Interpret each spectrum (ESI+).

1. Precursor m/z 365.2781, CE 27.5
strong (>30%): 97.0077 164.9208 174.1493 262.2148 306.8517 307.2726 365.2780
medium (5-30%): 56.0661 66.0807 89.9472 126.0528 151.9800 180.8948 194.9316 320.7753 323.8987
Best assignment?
Best ion formula, uncertain: C19H38N2NaO3+. Some main peaks are unassigned, so the spectrum may be mixed. The spectrum may be mixed. Elutes at 1.3 min.

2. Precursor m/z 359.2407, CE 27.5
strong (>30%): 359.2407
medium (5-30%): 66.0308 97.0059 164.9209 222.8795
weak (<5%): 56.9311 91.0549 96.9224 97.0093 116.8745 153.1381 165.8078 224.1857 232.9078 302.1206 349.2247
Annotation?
The ion is C17H36NaO6+. Another ion of the same compound would help confirm this. The spectrum may be mixed. Elutes at 1.4 min.

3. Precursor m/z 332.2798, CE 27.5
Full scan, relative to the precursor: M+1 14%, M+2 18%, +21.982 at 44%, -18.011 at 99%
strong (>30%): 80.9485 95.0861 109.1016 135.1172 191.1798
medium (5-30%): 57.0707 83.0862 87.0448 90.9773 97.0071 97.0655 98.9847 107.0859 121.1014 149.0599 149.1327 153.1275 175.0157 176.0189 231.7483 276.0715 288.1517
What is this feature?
Ion C18H38NO4+, likely [M+NH4]+ of C18H34O4; structure open. Confidence 0.76. Elutes at 1.4 min.
Annotated peaks: 57.0707 C4H9+; 83.0862 C6H11+; 87.0448 C4H7O2+; 95.0861 C7H11+; 97.0655 C6H9O+; 107.0859 C8H11+; 109.1016 C8H13+; 121.1014 C9H13+; 135.1172 C10H15+; 149.1327 C11H17+; 153.1275 C10H17O+

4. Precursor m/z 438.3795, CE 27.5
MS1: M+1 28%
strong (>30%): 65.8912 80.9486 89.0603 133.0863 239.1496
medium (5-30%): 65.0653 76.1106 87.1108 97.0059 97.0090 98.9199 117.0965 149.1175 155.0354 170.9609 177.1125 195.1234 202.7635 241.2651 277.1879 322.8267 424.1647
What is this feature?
Best ion formula, uncertain: C23H52NO6+. Confidence 0.51. Elutes at 1.4 min.
Annotated peaks: 149.1175 C7H17O3+; 195.1234 C8H19O5+; 239.1496 C10H23O6+
Chance of each structure for C23H48O6 [M+NH4]+: 2-[2-[2-[2-(2-tridecoxyethoxy)ethoxy]ethoxy]ethoxy]ethanol, CCCCCCCCCCCCCOCCOCCOCCOCCOCCO 0.16; none of these 0.84

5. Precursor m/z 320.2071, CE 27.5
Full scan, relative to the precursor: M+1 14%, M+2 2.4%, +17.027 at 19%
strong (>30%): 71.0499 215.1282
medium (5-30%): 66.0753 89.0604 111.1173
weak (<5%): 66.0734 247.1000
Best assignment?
Likely Tributyrin (C4:0), CCCC(=O)OCC(COC(=O)CCC)OC(=O)CCC (C15H26O6, [M+NH4]+). Confidence 0.80. Elutes at 1.4 min.
Annotated peaks: 71.0499 C4H7O+; 89.0604 C4H9O2+; 111.1173 C8H15+; 215.1282 C11H19O4+
Chance of each structure for C15H26O6 [M+NH4]+: Tributyrin (C4:0), CCCC(=O)OCC(COC(=O)CCC)OC(=O)CCC 0.80; 2,3-bis(2-methylpropanoyloxy)propyl 2-methylpropanoate, CC(C)C(=O)OCC(COC(=O)C(C)C)OC(=O)C(C)C 0.04; none of these 0.16

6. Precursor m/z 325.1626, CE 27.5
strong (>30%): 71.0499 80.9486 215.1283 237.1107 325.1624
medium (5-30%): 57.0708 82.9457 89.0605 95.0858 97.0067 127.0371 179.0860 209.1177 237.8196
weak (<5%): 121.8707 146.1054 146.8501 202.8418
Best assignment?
Likely Tributyrin (C4:0), CCCC(=O)OCC(COC(=O)CCC)OC(=O)CCC (C15H26O6, [M+Na]+). Confidence 0.83. The spectrum may be mixed. Elutes at 1.4 min.
Annotated peaks: 57.0708 C4H9+; 71.0499 C4H7O+; 89.0605 C4H9O2+; 95.0858 C7H11+; 127.0371 C4H8NaO3+; 209.1177 C12H17O3+; 215.1283 C11H19O4+; 237.1107 C11H18NaO4+; 325.1624 C15H26NaO6+ (precursor)
Chance of each structure for C15H26O6 [M+Na]+: Tributyrin (C4:0), CCCC(=O)OCC(COC(=O)CCC)OC(=O)CCC 0.83; 1,1-di(butanoyloxy)propyl butanoate, CCCC(=O)OC(CC)(OC(=O)CCC)OC(=O)CCC 0.04; 2,3-bis(2-methylpropanoyloxy)propyl 2-methylpropanoate, CC(C)C(=O)OCC(COC(=O)C(C)C)OC(=O)C(C)C 0.03; none of these 0.10

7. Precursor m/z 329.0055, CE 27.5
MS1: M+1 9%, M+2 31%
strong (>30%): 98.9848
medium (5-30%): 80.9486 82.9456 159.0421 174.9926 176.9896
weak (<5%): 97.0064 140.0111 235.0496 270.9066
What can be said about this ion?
Best ion formula, uncertain: C9H19Cl3O4P+. The selected precursor is its M+2 isotope peak. Elutes at 1.4 min.

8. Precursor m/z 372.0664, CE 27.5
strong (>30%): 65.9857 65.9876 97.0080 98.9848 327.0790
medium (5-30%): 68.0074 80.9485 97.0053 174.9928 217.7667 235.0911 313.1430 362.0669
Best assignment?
Likely inorganic or metal-containing ion. This scan alone may not settle the call. Confidence 0.78. The spectrum may be mixed. Elutes at 1.4 min.

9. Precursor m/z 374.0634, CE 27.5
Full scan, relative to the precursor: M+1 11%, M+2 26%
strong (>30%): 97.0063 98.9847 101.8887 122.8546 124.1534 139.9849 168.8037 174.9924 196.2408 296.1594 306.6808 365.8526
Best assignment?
Likely inorganic or metal-containing ion. This scan alone may not settle the call. Confidence 0.78. Elutes at 1.4 min.

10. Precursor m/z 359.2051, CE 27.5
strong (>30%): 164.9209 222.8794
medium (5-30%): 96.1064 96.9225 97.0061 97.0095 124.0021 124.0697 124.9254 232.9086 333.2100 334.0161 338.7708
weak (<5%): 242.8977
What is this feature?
Best ion formula, uncertain: C21H28NO4+. The selected precursor is its M+1 isotope peak. The spectrum may be mixed. Elutes at 1.4 min.

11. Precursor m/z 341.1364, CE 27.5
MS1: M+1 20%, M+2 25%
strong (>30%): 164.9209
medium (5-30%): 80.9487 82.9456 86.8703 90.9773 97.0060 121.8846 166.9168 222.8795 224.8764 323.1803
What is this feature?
The ion is C15H26KO6+. Another ion of the same compound would help confirm this. Some main peaks are unassigned, so the spectrum may be mixed. Elutes at 1.5 min.

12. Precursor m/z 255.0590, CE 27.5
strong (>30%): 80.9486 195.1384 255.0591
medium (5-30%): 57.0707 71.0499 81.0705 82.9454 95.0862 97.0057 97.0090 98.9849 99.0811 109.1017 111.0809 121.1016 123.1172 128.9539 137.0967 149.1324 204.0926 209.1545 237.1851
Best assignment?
Unassigned. The spectrum may be mixed. Elutes at 1.5 min.

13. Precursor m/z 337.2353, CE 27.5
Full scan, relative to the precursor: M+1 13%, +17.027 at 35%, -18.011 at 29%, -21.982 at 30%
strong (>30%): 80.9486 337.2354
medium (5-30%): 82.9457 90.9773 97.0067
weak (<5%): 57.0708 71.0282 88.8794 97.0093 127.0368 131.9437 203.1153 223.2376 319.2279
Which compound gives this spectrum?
Best ion formula, uncertain: C18H34NaO4+. Another ion of the same compound would help confirm this. Elutes at 1.5 min.

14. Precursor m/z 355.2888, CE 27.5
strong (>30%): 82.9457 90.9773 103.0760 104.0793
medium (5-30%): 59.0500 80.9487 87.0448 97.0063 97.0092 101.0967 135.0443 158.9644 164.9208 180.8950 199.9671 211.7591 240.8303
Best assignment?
Best ion formula, uncertain: C17H40NO6+. The selected precursor is its M+1 isotope peak. The spectrum may be mixed. Elutes at 1.5 min.

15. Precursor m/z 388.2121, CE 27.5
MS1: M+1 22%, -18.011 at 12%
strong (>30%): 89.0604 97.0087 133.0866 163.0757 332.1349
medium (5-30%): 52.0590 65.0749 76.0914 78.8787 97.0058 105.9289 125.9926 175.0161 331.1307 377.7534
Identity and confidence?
Best ion formula, uncertain: C22H30NO5+. The call may need more than this one scan. Some main peaks are unassigned, so the spectrum may be mixed. Elutes at 1.5 min.

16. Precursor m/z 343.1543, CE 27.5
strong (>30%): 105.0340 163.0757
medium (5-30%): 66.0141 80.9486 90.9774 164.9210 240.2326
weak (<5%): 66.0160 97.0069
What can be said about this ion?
Formula candidates: C20H23O5+, score 0.67. If C20H23O5+: fragments: 163.0757 C10H11O2+, 105.0340 C7H5O+. The spectrum may be mixed. Elutes at 1.5 min.

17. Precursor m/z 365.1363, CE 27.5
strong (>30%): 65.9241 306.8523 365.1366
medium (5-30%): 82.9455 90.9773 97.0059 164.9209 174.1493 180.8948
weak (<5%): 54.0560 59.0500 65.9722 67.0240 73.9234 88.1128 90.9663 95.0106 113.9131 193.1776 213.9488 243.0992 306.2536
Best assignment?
The ion is C20H22NaO5+. Another ion of the same compound would help confirm this. Some main peaks are unassigned, so the spectrum may be mixed. The spectrum may be mixed. Elutes at 1.5 min.

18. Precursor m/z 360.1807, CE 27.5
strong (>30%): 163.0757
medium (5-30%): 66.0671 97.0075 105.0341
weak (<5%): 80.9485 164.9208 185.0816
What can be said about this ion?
Best ion formula, uncertain: C20H26NO5+. Confidence 0.52. The spectrum may be mixed. Elutes at 1.5 min.
Annotated peaks: 105.0341 C7H5O+; 163.0757 C10H11O2+
Chance of each structure for C20H22O5 [M+NH4]+: Di(propylene glycol) dibenzoate, CC(COCC(C)OC(=O)c1ccccc1)OC(=O)c1ccccc1 0.30; none of these 0.70

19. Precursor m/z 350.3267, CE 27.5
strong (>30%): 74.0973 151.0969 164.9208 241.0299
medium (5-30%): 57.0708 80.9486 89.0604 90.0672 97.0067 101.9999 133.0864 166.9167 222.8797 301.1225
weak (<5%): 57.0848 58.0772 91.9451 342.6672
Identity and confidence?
Best ion formula, uncertain: C19H44NO4+. Some main peaks are unassigned, so the spectrum may be mixed. The spectrum may be mixed. Elutes at 1.5 min.

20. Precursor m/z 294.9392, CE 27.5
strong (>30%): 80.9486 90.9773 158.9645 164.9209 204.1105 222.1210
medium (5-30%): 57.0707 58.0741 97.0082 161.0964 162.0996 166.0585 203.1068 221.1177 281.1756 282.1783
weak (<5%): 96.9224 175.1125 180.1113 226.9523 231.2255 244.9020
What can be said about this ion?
Likely inorganic or metal-containing ion. This scan alone may not settle the call. Confidence 0.78. The spectrum may be mixed. Elutes at 1.5 min.

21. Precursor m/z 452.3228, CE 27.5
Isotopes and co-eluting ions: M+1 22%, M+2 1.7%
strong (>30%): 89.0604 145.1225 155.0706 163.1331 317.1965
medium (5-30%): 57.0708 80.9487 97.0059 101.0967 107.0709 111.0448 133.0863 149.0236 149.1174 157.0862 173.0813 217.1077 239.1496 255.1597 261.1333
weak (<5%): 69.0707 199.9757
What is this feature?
Likely Bis[2-(2-butoxyethoxy)ethyl] hexandioate, CCCCOCCOCCOC(=O)CCCCC(=O)OCCOCCOCCCC (C22H42O8, [M+NH4]+). Confidence 0.71. Elutes at 1.5 min.
Annotated peaks: 57.0708 C4H9+; 69.0707 C5H9+; 89.0604 C4H9O2+; 101.0967 C6H13O+; 107.0709 C4H11O3+; 111.0448 C6H7O2+; 133.0863 C6H13O3+; 145.1225 C8H17O2+; 149.0236 C8H5O3+; 149.1174 C7H17O3+; 155.0706 C8H11O3+; 157.0862 C8H13O3+; 163.1331 C8H19O3+; 173.0813 C8H13O4+; 217.1077 C10H17O5+; 239.1496 C10H23O6+
Chance of each structure for C22H42O8 [M+NH4]+: Bis[2-(2-butoxyethoxy)ethyl] hexandioate, CCCCOCCOCCOC(=O)CCCCC(=O)OCCOCCOCCCC 0.71; none of these 0.29

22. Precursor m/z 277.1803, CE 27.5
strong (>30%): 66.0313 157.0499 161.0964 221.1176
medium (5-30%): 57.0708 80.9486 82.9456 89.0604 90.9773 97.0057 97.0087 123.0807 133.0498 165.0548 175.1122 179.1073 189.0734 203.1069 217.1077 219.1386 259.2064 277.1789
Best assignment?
Best ion formula, uncertain: C17H25O3+. The spectrum may be mixed. Elutes at 1.6 min.

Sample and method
Source: Homo sapiens
Acquired on: Thermo Q Exactive Orbitrap
Preparation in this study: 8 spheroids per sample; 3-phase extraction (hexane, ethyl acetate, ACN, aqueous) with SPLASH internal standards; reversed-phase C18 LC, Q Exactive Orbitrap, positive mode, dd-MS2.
Sample metadata: strain: TERT-hWA; time: day 12; method: ACN phase; reversed phase C18; positive mode; extract: ACN phase; treatment: adipogenic differentiation cocktail; material: Adipocyte spheroids
Dataset: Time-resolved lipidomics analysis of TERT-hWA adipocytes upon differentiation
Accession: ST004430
